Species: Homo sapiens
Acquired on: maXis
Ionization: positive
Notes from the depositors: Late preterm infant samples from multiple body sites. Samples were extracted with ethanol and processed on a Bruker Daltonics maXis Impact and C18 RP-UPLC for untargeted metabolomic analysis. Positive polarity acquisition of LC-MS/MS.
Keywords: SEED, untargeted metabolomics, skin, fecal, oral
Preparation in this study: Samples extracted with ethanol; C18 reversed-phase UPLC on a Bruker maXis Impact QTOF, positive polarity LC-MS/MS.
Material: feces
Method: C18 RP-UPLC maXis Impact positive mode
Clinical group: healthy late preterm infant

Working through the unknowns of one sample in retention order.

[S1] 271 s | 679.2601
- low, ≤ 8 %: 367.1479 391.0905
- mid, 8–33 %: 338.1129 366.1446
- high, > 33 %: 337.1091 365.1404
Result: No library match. Candidate ion formulas, none certain: C33H43O15+ (100% of fragment height).

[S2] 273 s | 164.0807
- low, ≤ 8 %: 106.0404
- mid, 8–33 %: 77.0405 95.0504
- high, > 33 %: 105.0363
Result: Composition C10H11O2+; not identified further. What was isolated is the M+1 isotope of that ion.

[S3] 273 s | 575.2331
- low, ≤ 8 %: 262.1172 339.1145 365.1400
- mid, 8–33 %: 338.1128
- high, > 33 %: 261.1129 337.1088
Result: Tentative composition C31H36NaO9+.

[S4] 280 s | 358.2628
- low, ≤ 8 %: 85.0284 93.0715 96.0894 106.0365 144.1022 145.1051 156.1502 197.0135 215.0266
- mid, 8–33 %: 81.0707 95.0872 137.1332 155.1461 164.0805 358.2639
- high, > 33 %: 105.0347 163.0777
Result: Composition C19H36NO5+; not identified further. A better scan would help confirm this.
Fragment ions: 81.0707 C6H9+; 85.0284 C4H5O2+; 95.0872 C7H11+; 105.0347 C7H5O+; 137.1332 C10H17+; 144.1022 C7H14NO2+

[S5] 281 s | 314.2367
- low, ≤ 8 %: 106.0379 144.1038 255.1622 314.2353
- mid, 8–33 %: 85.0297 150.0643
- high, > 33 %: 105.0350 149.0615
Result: Tentative composition C17H32NO4+. A better scan would help confirm this.
Fragment ions: 85.0297 C4H5O2+; 105.0350 C7H5O+; 149.0615 C9H9O2+ loss of C8H23NO2; 314.2353 precursor

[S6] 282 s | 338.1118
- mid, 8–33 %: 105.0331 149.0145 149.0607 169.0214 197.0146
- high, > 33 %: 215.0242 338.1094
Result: Tentative composition C18H18NaO5+. What was isolated is the M+1 isotope of that ion.

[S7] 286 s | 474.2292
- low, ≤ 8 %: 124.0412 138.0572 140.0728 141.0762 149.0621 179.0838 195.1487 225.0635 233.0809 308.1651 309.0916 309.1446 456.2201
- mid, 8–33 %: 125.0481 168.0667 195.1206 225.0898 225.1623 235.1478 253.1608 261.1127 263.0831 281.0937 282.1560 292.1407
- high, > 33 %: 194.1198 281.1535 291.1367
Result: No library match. Candidate ion formulas, none certain: C21H36N3O7S+ (100% of fragment height).

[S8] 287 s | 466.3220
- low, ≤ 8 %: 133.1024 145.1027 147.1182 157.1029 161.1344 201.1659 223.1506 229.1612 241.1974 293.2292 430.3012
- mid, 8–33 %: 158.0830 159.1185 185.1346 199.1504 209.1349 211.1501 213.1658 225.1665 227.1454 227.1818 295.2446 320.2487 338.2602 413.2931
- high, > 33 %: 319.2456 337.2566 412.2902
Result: [M+H]+ of C26H43NO6, probably glycocholic acid, CC(CCC(=O)NCC(=O)O)C1CCC2C3C(O)CC4CC(O)CCC4(C)C3CC(O)C12C. Class: Steroids and steroid derivatives.
Chance of each structure for C26H43NO6 [M+H]+: glycocholic acid, CC(CCC(=O)NCC(=O)O)C1CCC2C3C(O)CC4CC(O)CCC4(C)C3CC(O)C12C (89%); something else (11%)
Fragment ions: 133.1024 C10H13+; 145.1027 C11H13+; 147.1182 C11H15+; 157.1029 C12H13+; 158.0830 C7H12NO3+ (piece *C(C)CCC(=O)NCC(=O)O); 159.1185 C12H15+; 161.1344 C12H17+; 185.1346 C14H17+; 199.1504 C15H19+; 201.1659 C15H21+; 209.1349 C16H17+; 211.1501 C16H19+; 213.1658 C16H21+; 223.1506 C17H19+; 225.1665 C17H21+; 227.1454 C16H19O+; 227.1818 C17H23+; 229.1612 C16H21O+; 241.1974 C18H25+; 412.2902 C26H38NO3+ loss of 3 H2O

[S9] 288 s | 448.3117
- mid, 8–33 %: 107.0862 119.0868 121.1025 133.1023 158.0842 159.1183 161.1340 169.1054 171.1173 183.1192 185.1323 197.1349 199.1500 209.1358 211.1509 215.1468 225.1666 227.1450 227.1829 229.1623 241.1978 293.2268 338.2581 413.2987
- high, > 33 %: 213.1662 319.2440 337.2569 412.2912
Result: Tentatively glycohyocholic acid, CC(CCC(=O)NCC(=O)O)C1CCC2C3C(O)C(O)C4CC(O)CCC4(C)C3CCC12C or a related isomer (C26H43NO6, [M+H-H2O]+). Class: Steroids and steroid derivatives. A better scan would help confirm this.
Chance of each structure: glycohyocholic acid, CC(CCC(=O)NCC(=O)O)C1CCC2C3C(O)C(O)C4CC(O)CCC4(C)C3CCC12C as [M+H-H2O]+ (8%); CC(CCC(=O)NCC(=O)O)C1CCC2C3C(O)C=C4CC(O)CCC4(C)C3CCC12C as [M+H]+ (4%); something else (88%)
Fragment ions: 107.0862 C8H11+; 119.0868 C9H11+; 121.1025 C9H13+; 133.1023 C10H13+; 159.1183 C12H15+; 161.1340 C12H17+; 171.1173 C13H15+; 183.1192 C14H15+; 185.1323 C14H17+; 197.1349 C15H17+; 199.1500 C15H19+; 211.1509 C16H19+; 213.1662 C16H21+; 225.1666 C17H21+; 227.1450 C16H19O+; 241.1978 C18H25+; 319.2440 C24H31+ loss of C2H11NO5; 337.2569 C24H33O+ loss of C2H9NO4

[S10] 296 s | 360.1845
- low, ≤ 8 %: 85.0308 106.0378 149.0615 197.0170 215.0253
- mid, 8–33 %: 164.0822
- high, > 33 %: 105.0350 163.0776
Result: Tentatively Di(propylene glycol) dibenzoate, CC(COCC(C)OC(=O)c1ccccc1)OC(=O)c1ccccc1 (C20H22O5, [M+NH4]+). Class: Benzene and substituted derivatives.
Chance of each structure for C20H22O5 [M+NH4]+: Di(propylene glycol) dibenzoate, CC(COCC(C)OC(=O)c1ccccc1)OC(=O)c1ccccc1 (63%); 2-(2-benzoyloxypropoxy)propyl benzoate, CC(COC(=O)c1ccccc1)OCC(C)OC(=O)c1ccccc1 (14%); 2-(1-benzoyloxypropan-2-yloxy)propyl benzoate, CC(COC(=O)c1ccccc1)OC(C)COC(=O)c1ccccc1 (6%); 3-(3-benzoyloxypropoxy)propyl benzoate, O=C(OCCCOCCCOC(=O)c1ccccc1)c1ccccc1 (4%); something else (13%)
Fragment ions: 105.0350 C7H5O+; 163.0776 C10H11O2+ loss of C10H15NO3

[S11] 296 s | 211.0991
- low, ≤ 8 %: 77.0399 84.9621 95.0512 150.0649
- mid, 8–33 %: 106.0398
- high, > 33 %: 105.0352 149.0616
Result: [M+H]+ of C11H14O4, probably 2-(2-Hydroxyethoxy)ethyl benzoate, O=C(OCCOCCO)c1ccccc1. Class: Benzene and substituted derivatives.
Chance of each structure for C11H14O4 [M+H]+: 2-(2-Hydroxyethoxy)ethyl benzoate, O=C(OCCOCCO)c1ccccc1 (75%); something else (25%)
Fragment ions: 77.0399 C6H5+ phenyl; 95.0512 C6H7O+ loss of C5H8O3; 105.0352 C7H5O+ benzoyl; 149.0616 C9H9O2+ (piece *CCOC(=O)c1ccccc1)

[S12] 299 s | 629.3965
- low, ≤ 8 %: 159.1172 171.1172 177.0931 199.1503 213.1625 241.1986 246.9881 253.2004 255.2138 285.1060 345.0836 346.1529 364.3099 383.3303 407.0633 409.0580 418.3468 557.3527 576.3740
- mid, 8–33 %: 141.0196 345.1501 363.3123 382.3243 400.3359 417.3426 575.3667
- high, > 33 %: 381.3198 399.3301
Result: C33H57O11+; most likely C33H56O11 as [M+H]+. No structure assigned.

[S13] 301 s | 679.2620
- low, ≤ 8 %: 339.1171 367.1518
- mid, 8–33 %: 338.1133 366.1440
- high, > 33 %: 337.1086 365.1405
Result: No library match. Candidate ion formulas, none certain: C33H43O15+ (97% of fragment height).

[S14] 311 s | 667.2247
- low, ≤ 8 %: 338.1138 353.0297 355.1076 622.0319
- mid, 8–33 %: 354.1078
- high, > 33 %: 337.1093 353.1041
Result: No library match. Candidate ion formulas, none certain: C31H39O16+ (91% of fragment height). The first would be C31H38O16 as [M+H]+. Assuming C31H39O16+: fragments: 353.1041 C20H17O6+, 337.1093 C20H17O5+.

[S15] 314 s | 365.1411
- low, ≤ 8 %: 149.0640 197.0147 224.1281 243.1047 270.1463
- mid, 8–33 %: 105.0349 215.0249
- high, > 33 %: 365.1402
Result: Tentative composition C20H22NaO5+. A better scan would help confirm this.

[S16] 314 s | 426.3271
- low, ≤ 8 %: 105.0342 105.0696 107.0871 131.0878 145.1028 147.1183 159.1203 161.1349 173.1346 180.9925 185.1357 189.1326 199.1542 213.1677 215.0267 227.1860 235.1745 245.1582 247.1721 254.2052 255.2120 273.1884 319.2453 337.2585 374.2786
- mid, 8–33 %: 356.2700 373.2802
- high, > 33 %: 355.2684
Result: Tentative composition C24H44NO5+. A better scan would help confirm this.
Fragment ions: 145.1028 C11H13+; 147.1183 C11H15+

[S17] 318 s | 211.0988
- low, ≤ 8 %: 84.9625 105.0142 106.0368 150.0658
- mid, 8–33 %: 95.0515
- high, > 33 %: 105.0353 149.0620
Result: Tentatively 2-(2-Hydroxyethoxy)ethyl benzoate, O=C(OCCOCCO)c1ccccc1 (C11H14O4, [M+H]+). Class: Benzene and substituted derivatives. A better scan would help confirm this.
Chance of each structure for C11H14O4 [M+H]+: 2-(2-Hydroxyethoxy)ethyl benzoate, O=C(OCCOCCO)c1ccccc1 (61%); something else (39%)
Fragment ions: 105.0353 C7H5O+ loss of C4H10O3

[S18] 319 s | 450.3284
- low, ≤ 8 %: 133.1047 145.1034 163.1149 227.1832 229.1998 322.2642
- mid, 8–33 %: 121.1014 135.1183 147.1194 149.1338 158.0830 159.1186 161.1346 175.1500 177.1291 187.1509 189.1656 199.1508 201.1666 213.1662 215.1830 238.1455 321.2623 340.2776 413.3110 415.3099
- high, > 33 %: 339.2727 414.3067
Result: Composition C26H44NO5+; not identified further.

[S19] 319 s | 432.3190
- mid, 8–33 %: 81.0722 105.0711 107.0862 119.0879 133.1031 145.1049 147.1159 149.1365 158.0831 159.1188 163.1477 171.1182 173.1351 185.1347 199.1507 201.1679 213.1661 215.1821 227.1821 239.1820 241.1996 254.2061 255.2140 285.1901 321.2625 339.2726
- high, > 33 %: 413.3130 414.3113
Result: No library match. Formula: undetermined. Mass differences fit H2O to 414.3113. By mass alone: 107.0862 C8H11+.
